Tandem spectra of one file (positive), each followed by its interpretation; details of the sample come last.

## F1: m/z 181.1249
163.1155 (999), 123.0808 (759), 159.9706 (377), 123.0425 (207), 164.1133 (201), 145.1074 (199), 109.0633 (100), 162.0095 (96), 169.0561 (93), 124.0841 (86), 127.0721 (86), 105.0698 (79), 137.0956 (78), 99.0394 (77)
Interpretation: Losses from the precursor: H2O to 163.1155. Retention 3.0 min.

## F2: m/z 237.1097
237.1105 (999, precursor), 177.0887 (366, C9H14NaO2+), 179.1029 (89, C9H16NaO2+), 123.0429 (82, C7H7O2+), 125.0590 (82, C7H9O2+), 233.0430 (75), 121.1033 (66), 219.1567 (64), 178.1151 (62), 107.0492 (60, C7H7O+), 231.0787 (60), 178.0963 (58), 221.0392 (58), 180.1124 (55)
Interpretation: Ion formula probably C11H18NaO4+. Another ion of the same compound would help confirm this. Confidence 0.81. Retention 3.2 min.

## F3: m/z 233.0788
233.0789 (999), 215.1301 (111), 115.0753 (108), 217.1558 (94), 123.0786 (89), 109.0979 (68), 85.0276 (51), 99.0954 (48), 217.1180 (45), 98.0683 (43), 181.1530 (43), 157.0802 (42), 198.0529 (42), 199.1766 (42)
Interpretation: Ion formula probably C11H14NaO4+. This scan alone may not settle the call. Retention 3.3 min.

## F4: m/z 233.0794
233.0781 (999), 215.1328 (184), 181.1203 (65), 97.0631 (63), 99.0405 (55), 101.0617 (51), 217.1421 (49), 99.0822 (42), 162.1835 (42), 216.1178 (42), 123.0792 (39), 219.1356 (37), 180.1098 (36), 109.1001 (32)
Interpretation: Ion formula probably C11H14NaO4+. This scan alone may not settle the call. Retention 2.9 min.

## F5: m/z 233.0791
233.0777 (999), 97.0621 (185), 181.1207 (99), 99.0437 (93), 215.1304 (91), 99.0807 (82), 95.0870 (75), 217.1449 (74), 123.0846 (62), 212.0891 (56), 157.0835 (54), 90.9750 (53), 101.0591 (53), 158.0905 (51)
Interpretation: Ion formula probably C11H14NaO4+. This scan alone may not settle the call. Retention 3.0 min.

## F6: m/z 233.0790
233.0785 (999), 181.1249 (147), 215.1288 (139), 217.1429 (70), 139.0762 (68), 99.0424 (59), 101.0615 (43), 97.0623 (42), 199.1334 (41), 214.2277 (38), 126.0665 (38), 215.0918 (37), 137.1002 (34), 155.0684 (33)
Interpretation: Ion formula probably C11H14NaO4+. This scan alone may not settle the call. Retention 3.2 min.

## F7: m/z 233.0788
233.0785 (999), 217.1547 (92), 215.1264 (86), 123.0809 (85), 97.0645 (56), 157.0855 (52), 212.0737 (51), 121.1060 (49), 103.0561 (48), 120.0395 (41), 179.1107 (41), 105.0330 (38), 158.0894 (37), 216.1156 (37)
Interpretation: Ion formula probably C11H14NaO4+. This scan alone may not settle the call. Retention 3.1 min.

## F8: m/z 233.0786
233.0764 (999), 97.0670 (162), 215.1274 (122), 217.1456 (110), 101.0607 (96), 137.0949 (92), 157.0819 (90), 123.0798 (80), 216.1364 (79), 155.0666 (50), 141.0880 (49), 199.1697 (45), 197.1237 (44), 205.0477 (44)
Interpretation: Ion formula probably C11H14NaO4+. This scan alone may not settle the call. Retention 3.0 min.

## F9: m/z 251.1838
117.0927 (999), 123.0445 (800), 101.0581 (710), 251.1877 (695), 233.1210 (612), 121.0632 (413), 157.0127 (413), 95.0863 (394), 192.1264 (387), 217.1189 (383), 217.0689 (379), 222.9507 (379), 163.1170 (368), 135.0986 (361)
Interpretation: Ion formula probably C12H27O5+. This scan alone may not settle the call. Retention 3.2 min.

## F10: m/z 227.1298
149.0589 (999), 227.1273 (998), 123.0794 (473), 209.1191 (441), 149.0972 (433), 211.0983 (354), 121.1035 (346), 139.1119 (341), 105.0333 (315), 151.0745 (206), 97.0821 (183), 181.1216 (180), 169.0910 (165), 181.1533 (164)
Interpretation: Losses from the precursor: H2O to 209.1191. Fragments with one fitting formula: 149.0972 C10H13O+. Retention 2.9 min.

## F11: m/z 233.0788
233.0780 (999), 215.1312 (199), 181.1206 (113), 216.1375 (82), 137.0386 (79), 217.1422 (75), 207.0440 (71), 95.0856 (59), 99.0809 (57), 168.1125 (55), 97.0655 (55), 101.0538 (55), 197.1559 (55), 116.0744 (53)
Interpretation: Ion formula probably C11H14NaO4+. This scan alone may not settle the call. Retention 3.1 min.

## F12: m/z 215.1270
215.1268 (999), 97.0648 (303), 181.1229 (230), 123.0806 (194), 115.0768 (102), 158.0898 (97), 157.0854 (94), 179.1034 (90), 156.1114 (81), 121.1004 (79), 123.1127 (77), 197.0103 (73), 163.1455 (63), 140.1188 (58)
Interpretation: Ion formula probably C11H19O4+. Retention 3.3 min.

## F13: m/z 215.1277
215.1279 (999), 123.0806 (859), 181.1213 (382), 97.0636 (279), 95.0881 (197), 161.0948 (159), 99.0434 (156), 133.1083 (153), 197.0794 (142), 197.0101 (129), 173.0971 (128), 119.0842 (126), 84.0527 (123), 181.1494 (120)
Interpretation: C11H19O4+; most likely C11H18O4 as [M+H]+. No structure assigned. Retention 3.1 min.

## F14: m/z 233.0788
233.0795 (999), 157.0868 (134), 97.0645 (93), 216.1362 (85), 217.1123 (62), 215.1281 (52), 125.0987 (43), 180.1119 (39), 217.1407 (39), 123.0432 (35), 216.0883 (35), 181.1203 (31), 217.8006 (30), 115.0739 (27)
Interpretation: Ion formula probably C11H14NaO4+. This scan alone may not settle the call. Retention 2.8 min.

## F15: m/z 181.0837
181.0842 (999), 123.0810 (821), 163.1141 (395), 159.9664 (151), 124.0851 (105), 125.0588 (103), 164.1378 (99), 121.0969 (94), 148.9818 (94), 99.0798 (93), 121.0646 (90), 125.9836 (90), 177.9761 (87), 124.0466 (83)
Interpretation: No confident match or formula. Retention 2.8 min.

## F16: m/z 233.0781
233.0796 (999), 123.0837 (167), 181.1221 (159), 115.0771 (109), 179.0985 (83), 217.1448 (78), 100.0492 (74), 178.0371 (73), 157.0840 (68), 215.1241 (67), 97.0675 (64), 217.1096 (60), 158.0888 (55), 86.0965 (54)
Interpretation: Fragments with one fitting formula: 100.0492 C3H6N3O+, 86.0965 C5H12N+. Often a marker: 86.0965 (leucine or isoleucine immonium); isomers are possible. Retention 3.1 min.

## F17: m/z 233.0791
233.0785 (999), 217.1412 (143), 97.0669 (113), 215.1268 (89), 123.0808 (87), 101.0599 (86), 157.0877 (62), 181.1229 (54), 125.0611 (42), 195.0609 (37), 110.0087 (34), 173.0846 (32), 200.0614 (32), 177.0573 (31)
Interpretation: Ion formula probably C11H14NaO4+. This scan alone may not settle the call. Retention 3.0 min.

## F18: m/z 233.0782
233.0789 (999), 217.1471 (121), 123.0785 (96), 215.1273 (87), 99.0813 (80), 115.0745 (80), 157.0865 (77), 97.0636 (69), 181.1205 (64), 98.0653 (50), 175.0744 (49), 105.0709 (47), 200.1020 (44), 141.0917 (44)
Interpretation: Ion formula probably C11H14NaO4+. Retention 3.1 min.

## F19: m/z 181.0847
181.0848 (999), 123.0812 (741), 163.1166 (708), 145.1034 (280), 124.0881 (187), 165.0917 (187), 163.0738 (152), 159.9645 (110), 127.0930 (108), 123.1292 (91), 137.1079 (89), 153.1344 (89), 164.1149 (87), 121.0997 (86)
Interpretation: Ion formula probably C10H13O3+. The call may need more than this one scan. Retention 3.0 min.

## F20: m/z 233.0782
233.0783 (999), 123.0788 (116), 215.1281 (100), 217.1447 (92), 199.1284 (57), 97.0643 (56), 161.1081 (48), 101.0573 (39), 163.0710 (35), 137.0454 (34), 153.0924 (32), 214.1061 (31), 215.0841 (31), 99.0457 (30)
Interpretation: C11H14NaO4+; most likely C11H14O4 as [M+Na]+. No structure assigned. Retention 3.0 min.

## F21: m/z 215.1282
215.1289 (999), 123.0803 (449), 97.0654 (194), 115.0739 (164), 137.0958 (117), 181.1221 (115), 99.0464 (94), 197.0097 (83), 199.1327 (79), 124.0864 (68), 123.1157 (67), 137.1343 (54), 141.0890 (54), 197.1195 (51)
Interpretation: Ion formula probably C11H19O4+. Retention 3.2 min.

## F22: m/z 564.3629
564.3597 (999, precursor), 547.3329 (778, C24H51O13+), 337.1048 (270), 177.1107 (186, C8H17O4+), 133.0869 (156, C6H13O3+), 221.1432 (102), 162.0208 (101), 233.0770 (101), 365.1357 (89), 251.1154 (84, C13H17NO4+•), 562.2288 (83), 249.1024 (82), 117.0913 (81, C6H13O2+), 115.0763 (80, C6H11O2+)
Interpretation: [M+NH4]+ of C24H50O13, probably dodecaethylene glycol, OCCOCCOCCOCCOCCOCCOCCOCCOCCOCCOCCOCCO. Likely class: Organooxygen compounds. This scan alone may not settle the call. Confidence 0.74. Retention 2.8 min.
Possible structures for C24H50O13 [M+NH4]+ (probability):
- 0.74 dodecaethylene glycol, OCCOCCOCCOCCOCCOCCOCCOCCOCCOCCOCCOCCO
- 0.26 other

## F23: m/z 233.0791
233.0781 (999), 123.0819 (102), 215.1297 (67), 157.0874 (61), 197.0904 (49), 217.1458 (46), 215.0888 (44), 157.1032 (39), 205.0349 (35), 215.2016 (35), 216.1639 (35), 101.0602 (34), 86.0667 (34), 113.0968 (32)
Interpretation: Ion formula probably C11H14NaO4+. This scan alone may not settle the call. Retention 2.8 min.

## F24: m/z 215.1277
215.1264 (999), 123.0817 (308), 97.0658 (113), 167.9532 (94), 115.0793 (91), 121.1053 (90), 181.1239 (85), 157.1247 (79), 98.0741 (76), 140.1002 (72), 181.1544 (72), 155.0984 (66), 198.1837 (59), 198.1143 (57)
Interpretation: Ion formula probably C11H19O4+. This scan alone may not settle the call. Retention 3.2 min.

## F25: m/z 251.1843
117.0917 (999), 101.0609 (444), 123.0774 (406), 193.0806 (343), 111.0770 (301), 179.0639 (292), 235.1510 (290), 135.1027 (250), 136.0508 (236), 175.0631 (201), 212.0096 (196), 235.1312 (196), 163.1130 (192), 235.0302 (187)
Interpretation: Ion formula probably C12H27O5+. This scan alone may not settle the call. Retention 3.1 min.

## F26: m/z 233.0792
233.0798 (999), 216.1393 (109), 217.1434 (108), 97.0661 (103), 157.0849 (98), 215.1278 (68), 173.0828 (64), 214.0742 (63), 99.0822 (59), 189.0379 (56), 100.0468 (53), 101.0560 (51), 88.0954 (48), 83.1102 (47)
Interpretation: Ion formula probably C11H14NaO4+. This scan alone may not settle the call. Retention 2.8 min.

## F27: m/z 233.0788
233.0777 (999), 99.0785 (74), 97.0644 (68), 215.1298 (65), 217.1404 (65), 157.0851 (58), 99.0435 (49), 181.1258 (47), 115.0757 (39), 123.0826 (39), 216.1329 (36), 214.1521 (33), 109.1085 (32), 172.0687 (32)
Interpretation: Ion formula probably C11H14NaO4+. This scan alone may not settle the call. Retention 2.9 min.

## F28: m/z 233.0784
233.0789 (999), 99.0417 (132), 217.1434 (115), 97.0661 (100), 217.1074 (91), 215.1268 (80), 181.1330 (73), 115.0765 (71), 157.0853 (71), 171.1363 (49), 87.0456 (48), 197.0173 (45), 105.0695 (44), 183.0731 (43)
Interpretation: Ion formula probably C11H14NaO4+. Retention 3.0 min.

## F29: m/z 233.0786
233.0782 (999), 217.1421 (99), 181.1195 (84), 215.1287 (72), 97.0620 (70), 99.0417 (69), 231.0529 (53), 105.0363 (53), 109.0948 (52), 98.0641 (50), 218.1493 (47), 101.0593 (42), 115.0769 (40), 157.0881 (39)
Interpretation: Ion formula probably C11H14NaO4+. This scan alone may not settle the call. Retention 3.2 min.

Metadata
MS platform: maXis
Run type: blank
Data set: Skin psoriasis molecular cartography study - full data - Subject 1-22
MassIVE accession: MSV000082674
